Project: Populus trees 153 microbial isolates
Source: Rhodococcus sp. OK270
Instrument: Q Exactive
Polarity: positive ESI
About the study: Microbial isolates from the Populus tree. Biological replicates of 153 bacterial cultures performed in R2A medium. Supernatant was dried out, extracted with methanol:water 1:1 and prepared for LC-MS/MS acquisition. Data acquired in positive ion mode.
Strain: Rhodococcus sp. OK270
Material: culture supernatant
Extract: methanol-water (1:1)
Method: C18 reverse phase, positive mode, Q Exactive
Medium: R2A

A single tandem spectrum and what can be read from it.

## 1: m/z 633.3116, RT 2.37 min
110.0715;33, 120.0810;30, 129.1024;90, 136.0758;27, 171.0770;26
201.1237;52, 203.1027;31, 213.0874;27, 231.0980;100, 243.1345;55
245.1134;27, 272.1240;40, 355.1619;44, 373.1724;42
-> By mass alone: 171.0770 C7H11N2O3+, 110.0715 C5H8N3+. Often a marker: 110.0715 (histidine immonium); isomers are possible. Formula: undetermined. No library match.
